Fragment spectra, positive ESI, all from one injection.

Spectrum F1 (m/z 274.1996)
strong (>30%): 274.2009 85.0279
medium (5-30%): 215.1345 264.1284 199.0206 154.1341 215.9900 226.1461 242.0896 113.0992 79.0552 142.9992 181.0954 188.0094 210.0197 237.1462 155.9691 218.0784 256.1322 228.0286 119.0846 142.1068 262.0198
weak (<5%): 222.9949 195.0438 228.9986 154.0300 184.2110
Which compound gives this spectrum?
Ion formula C14H28NO4+; adduct and structure open. This scan alone may not settle the call. Retention 4.7 min.

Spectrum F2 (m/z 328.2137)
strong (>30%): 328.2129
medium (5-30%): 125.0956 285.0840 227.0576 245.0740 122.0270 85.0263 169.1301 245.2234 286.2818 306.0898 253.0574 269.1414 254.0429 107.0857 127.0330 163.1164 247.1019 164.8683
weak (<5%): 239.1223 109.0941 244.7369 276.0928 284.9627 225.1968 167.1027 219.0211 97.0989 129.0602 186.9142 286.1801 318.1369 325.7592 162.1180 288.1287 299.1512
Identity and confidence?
Low-mass fragments fit 107.0857 C8H11+. No confident formula. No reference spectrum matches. Retention 4.7 min.

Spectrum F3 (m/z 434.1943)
strong (>30%): 434.1922 [C18H32N3O7S+ precursor] 159.0836 [C8H15OS+] 305.1523 [C13H25N2O4S+]
medium (5-30%): 287.1440 359.1626 [C16H27N2O5S+ loss of C2H5NO2] 179.0511 [C10H11OS+] 202.1214 [C13H16NO+] 307.1580 [C17H25NO2S+•] 243.0963 [C10H15N2O5+] 180.0338 [C8H8N2OS+•] 415.2600 162.0191 160.0849 259.1304 [C16H19O3+] 288.1393 [C17H22NOS+] 216.1058 173.1332 363.1063 [C13H21N3O7S+•] 361.0274 130.0500 [C5H8NO3+] 342.1551 122.0283 225.1040 [C11H17N2OS+] 373.9314 427.4278 231.0939 [C13H15N2S+] 305.0020 378.1701 419.0002 248.1798 306.1523 362.1779 230.0670 [C6H16NO6S+] 245.9121 275.0955 411.8609
Which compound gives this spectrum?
Ion C18H32N3O7S+, likely [M+H]+ of C18H31N3O7S; structure open. Likely class: Carboxylic acids and derivatives. This scan alone may not settle the call. Retention 4.7 min.
Ranked candidates for C18H31N3O7S [M+H]+: CCCCCC(=O)CCSCC(NC(=O)CCC(N)C(=O)O)C(=O)NCC(=O)O (in silico): 0.15; not listed: 0.85

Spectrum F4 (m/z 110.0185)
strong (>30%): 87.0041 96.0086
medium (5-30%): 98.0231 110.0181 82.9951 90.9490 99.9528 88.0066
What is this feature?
Reads as magnesium adduct ion (MgC2H7O2Na+). This scan alone may not settle the call. Retention 4.7 min.

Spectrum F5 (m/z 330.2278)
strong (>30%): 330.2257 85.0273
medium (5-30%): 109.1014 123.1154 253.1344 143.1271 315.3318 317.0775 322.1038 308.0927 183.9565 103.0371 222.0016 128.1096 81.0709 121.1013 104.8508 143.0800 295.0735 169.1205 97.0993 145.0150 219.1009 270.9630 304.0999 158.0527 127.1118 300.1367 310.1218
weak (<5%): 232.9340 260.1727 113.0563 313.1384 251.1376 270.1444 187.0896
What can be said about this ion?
Ion formula probably C17H32NO5+. Retention 4.8 min.

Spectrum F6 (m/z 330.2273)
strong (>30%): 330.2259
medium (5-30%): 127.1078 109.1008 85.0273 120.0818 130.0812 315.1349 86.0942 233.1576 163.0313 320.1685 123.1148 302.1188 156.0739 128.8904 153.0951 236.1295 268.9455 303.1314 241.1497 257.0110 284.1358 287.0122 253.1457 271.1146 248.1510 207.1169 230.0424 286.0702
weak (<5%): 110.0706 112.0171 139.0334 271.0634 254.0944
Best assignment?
Ion formula probably C17H32NO5+. Retention 4.8 min.

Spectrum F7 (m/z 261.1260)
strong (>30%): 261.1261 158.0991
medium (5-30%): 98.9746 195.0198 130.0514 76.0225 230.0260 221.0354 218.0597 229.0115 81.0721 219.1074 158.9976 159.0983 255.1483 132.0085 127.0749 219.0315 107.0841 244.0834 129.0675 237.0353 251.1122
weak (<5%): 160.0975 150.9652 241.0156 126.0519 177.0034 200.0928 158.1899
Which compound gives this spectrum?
Ion formula probably C11H21N2O3S+. This scan alone may not settle the call. Retention 4.8 min.

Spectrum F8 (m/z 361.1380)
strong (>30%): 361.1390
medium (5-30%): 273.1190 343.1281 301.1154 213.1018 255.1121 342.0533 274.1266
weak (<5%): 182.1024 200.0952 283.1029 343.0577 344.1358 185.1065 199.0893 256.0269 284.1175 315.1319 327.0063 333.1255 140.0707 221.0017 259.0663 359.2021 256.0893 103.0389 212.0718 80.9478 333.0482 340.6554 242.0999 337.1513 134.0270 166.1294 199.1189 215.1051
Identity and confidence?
Ion formula probably C18H21N2O6+. Retention 4.8 min.

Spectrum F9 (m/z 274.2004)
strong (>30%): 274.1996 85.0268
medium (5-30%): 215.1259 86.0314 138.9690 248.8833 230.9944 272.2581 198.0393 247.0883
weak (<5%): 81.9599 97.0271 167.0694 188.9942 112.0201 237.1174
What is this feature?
Ion formula probably C14H28NO4+. Retention 4.8 min.

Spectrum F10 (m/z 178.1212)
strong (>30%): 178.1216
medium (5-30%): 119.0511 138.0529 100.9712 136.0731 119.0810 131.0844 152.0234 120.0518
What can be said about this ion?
Ion formula probably C11H16NO+. This scan alone may not settle the call. Retention 4.8 min.

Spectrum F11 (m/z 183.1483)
strong (>30%): 156.1369 [C9H18NO+ loss of HCN] 183.1468 [C10H19N2O+ precursor]
medium (5-30%): 141.9627 158.9761
weak (<5%): 159.9687
Annotation?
Ion C10H19N2O+, likely [M+H]+ of C10H18N2O; structure open. This scan alone may not settle the call. Retention 4.9 min.

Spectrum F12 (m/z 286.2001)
strong (>30%): 286.2009 [C15H28NO4+ precursor] 85.0269 [C4H5O2+]
medium (5-30%): 227.1226 184.1714
weak (<5%): 228.1307 144.1005 [C7H14NO2+] 125.0956 [C8H13O+] 84.9924 [C3HO3+] 246.9528 98.0973 246.0190 192.9892 265.0748 86.0357 143.1129 193.0212 185.1714 229.1183 225.0174 275.0731
Annotation?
Ion formula C15H28NO4+; adduct and structure open. Likely class: Fatty Acyls. This scan alone may not settle the call. Retention 4.9 min.

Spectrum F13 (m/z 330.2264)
strong (>30%): 330.2264 [C17H32NO5+ precursor]
medium (5-30%): 109.0995 [C8H13+] 127.1106 [C8H15O+] 145.0485 [C6H9O4+] 271.1504 [C14H23O5+ loss of C3H9N]
weak (<5%): 85.0276 [C4H5O2+] 144.1000 [C7H14NO2+] 81.0691 [C6H9+] 125.0868 257.1068 272.1230 275.9876 318.0620 189.8427 122.1015 177.9979 213.1623 [C16H21+] 307.0856 147.0539 254.0675 297.1253 301.1466 105.0000 118.0511 133.0990 233.0387 240.1166 309.0204 104.0664 215.0794 286.0995 167.1068 [C10H15O2+] 179.0859 312.9376 264.2785 223.0954
Annotation?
Ion C17H32NO5+, likely [M+H]+ of C17H31NO5; structure open. Retention 4.9 min.

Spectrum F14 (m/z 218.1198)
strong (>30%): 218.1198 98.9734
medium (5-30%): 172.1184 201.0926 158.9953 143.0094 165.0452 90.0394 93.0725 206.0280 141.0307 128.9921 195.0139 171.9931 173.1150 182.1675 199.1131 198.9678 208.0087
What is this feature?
Ion formula probably C10H20NO2S+. This scan alone may not settle the call. Retention 4.9 min.

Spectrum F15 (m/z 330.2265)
strong (>30%): 330.2262 [C17H32NO5+ precursor]
medium (5-30%): 127.1099 [C8H15O+] 109.0996 [C8H13+]
weak (<5%): 271.1520 [C14H23O5+ loss of C3H9N] 85.0267 [C4H5O2+] 144.1011 [C7H14NO2+] 145.0478 [C6H9O4+] 128.1136 272.1576
Which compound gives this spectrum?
Ion C17H32NO5+, likely [M+H]+ of C17H31NO5; structure open. Retention 5.0 min.

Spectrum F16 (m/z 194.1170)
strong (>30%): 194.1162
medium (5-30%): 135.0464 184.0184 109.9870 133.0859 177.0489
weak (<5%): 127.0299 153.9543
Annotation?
Ion formula probably C11H16NO2+. Retention 5.0 min.

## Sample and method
Organism or sample type: Mus musculus
Acquired on: maXis
Study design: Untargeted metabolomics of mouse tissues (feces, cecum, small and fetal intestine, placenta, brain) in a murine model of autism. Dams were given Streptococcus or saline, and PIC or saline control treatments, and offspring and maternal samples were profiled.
Data set: CalTech murine model autism study
Keywords: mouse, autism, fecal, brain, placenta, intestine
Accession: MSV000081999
